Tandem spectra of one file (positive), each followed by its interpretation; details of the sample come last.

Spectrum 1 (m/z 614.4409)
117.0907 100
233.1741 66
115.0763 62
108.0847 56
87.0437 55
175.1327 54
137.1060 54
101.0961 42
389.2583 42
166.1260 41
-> Low-mass fragments fit 117.0907 C6H13O2+, 101.0961 C6H13O+, 87.0437 C4H7O2+. Formula: undetermined. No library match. Observed at 9.5 min.

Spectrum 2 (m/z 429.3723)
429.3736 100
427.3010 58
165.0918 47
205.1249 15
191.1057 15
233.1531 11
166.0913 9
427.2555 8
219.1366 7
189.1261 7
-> Tentative composition C29H49O2+. Observed at 9.7 min.

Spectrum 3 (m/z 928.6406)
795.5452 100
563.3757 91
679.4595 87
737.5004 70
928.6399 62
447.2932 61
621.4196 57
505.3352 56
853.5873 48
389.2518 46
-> Formula: undetermined. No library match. Observed at 9.6 min.

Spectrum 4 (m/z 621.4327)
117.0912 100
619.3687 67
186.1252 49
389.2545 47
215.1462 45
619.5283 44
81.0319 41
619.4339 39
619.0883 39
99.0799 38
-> Low-mass fragments fit 117.0912 C6H13O2+, 99.0799 C6H11O+. Formula: undetermined. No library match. Observed at 9.5 min.

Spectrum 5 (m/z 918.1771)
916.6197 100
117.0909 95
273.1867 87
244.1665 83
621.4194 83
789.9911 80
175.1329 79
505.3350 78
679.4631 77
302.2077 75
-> Low-mass fragments fit 117.0909 C6H13O2+. Formula: undetermined. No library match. Observed at 9.6 min.

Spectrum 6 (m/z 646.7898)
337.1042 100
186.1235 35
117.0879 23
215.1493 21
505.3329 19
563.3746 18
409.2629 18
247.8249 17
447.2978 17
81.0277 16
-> Formula: undetermined. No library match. Observed at 9.7 min.

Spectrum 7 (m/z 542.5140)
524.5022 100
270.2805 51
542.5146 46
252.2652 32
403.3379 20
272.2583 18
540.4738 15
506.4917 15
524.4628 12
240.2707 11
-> Likely formula C33H67NO4 ([M+H]+, ion C33H68NO4+). Observed at 9.4 min.

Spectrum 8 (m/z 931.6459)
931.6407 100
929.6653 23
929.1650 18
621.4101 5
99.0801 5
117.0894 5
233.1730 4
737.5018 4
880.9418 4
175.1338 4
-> Low-mass fragments fit 99.0801 C6H11O+. Formula: undetermined. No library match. Observed at 9.5 min.

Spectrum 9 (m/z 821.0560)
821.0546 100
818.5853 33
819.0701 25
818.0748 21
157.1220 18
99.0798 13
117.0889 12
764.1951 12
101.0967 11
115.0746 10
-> Low-mass fragments fit 157.1220 C9H17O2+, 99.0798 C6H11O+. Formula: undetermined. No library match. Observed at 9.6 min.

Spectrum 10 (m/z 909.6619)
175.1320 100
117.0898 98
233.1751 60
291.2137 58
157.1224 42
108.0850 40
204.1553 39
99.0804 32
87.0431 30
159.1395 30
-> Low-mass fragments fit 157.1224 C9H17O2+, 99.0804 C6H11O+. Formula: undetermined. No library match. Observed at 9.6 min.

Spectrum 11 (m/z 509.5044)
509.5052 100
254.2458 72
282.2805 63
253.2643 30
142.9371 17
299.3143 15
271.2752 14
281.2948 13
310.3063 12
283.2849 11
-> Ion formula C32H65N2O2+; adduct and structure open. A better scan would help confirm this. Observed at 9.7 min.

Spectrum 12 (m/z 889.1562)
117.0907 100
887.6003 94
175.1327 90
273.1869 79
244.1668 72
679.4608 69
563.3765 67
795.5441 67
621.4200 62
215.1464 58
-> Low-mass fragments fit 117.0907 C6H13O2+. Formula: undetermined. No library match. Observed at 9.4 min.

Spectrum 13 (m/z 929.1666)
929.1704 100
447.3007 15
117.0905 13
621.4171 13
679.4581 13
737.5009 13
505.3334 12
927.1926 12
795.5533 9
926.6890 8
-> Low-mass fragments fit 117.0905 C6H13O2+. Formula: undetermined. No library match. Observed at 9.5 min.

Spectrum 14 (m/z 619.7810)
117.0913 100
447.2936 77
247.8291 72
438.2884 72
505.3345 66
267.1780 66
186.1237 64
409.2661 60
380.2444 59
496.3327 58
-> Low-mass fragments fit 117.0913 C6H13O2+. Formula: undetermined. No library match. Observed at 9.6 min.

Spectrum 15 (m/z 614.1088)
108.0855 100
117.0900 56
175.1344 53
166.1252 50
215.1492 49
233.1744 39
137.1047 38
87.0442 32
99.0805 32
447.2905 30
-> Low-mass fragments fit 99.0805 C6H11O+, 87.0442 C4H7O2+. Formula: undetermined. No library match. Observed at 9.5 min.

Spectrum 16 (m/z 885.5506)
885.5511 100 C55H73N4O6+ (precursor)
547.2335 84 C33H31N4O4+
607.2507 80
117.0909 75 C6H13O2+
175.1325 66 C9H19O3+
233.1764 38 C13H21N4+
606.2492 37
737.5056 30
505.3356 29
608.2560 28
-> Likely formula C55H72N4O6 ([M+H]+, ion C55H73N4O6+). Class: Tetrapyrroles and derivatives. Observed at 9.4 min.
Ranked candidates for C55H72N4O6 [M+H]+: C=CC1=C(C)C2=NC1=CC1=NC(=C(CC)C1=CO)C=c1[nH]c3c(c1C)C(=O)C(C(=O)OC)C=3C1=NC(=C2)C(C)C1CCC(=O)OCC=C(C)CCCC(C)CCCC(C)CCCC(C)C, p=16% | C=CC1=C(C)C2=NC1=CC1=NC(=CC3=NC4=C(C5=NC(=C2)C(C)C5CCC(=O)OCC=C(C)CCCC(C)CCCC(C)CCCC(C)C)C(O)(C(=O)OC)C(=O)C4=C3C)C(CC)=C1C, p=7% | C=CC1=C2C=C3N=C(C=c4[nH]c5c(c4C)C(=O)C(C(=O)OC)C=5C4=NC(=CC(=N2)C1=CO)C(C)C4CCC(=O)OCC=C(C)CCCC(C)CCCC(C)CCCC(C)C)C(CC)=C3C, p=3% | none of these, p=74%

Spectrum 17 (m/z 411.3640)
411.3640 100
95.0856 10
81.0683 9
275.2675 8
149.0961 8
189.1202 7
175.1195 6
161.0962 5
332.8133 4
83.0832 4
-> Low-mass fragments fit 149.0961 C10H13O+, 95.0856 C7H11+. Formula: undetermined. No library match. Observed at 9.6 min.

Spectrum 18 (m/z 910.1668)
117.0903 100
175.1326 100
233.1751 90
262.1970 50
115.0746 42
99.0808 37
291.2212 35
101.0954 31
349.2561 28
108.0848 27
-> Low-mass fragments fit 117.0903 C6H13O2+, 99.0808 C6H11O+. Formula: undetermined. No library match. Observed at 9.5 min.

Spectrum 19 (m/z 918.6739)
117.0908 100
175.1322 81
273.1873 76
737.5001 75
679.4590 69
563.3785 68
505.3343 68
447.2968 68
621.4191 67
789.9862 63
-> Low-mass fragments fit 117.0908 C6H13O2+. Formula: undetermined. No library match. Observed at 9.6 min.

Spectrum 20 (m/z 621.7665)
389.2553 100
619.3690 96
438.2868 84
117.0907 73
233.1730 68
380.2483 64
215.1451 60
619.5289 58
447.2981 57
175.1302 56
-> Low-mass fragments fit 117.0907 C6H13O2+. Formula: undetermined. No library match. Observed at 9.5 min.

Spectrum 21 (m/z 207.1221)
207.1234 100 C10H15N4O+ (precursor)
165.1136 72 C8H13N4+ (C2H2O lost)
124.0868 26 C6H10N3+ (C4H5NO lost)
148.0871 21 C8H10N3+ (C2H5NO lost)
166.0987 15
83.0603 11 C4H7N2+
125.0851 3
149.0993 3
150.0916 2
121.0978 2
-> Likely formula C10H14N4O ([M+H]+, ion C10H15N4O+). Observed at 9.5 min.

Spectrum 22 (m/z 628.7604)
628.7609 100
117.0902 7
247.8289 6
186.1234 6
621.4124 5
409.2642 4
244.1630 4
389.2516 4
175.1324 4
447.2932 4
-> Likely inorganic or metal-containing ion. A better scan would help confirm this. Observed at 9.5 min.

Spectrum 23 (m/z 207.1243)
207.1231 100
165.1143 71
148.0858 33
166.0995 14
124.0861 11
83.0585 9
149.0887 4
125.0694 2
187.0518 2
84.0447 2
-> Ion formula C10H15N4O+; adduct and structure open. A better scan would help confirm this. Observed at 9.6 min.

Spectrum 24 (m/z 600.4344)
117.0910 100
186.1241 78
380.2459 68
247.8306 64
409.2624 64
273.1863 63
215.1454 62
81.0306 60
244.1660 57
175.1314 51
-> Low-mass fragments fit 117.0910 C6H13O2+. Formula: undetermined. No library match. Observed at 9.4 min.

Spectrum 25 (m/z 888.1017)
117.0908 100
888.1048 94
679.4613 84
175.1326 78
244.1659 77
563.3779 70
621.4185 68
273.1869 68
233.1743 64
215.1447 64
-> Low-mass fragments fit 117.0908 C6H13O2+. Formula: undetermined. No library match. Observed at 9.4 min.

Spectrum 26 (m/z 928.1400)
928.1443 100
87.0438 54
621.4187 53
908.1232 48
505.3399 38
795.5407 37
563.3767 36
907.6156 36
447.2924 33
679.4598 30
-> Low-mass fragments fit 87.0438 C4H7O2+. Formula: undetermined. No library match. Observed at 9.7 min.

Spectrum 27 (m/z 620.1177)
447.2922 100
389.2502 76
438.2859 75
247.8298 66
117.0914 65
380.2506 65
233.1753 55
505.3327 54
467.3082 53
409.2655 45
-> Formula: undetermined. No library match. Observed at 9.6 min.

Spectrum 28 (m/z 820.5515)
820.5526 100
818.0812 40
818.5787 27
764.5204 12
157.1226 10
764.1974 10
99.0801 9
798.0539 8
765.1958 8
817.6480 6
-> Low-mass fragments fit 157.1226 C9H17O2+, 99.0801 C6H11O+. Formula: undetermined. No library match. Observed at 9.6 min.

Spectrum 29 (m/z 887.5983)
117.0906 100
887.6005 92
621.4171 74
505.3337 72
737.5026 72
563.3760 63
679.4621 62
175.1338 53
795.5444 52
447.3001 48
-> Low-mass fragments fit 117.0906 C6H13O2+. Formula: undetermined. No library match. Observed at 9.4 min.

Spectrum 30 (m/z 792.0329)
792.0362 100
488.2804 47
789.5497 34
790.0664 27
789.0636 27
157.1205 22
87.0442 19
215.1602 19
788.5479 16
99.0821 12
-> Low-mass fragments fit 87.0442 C4H7O2+. Formula: undetermined. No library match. Observed at 9.4 min.

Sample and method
Organism: Homo sapiens
MS platform: maXis
Material: feces
Title: Danone fermentation study
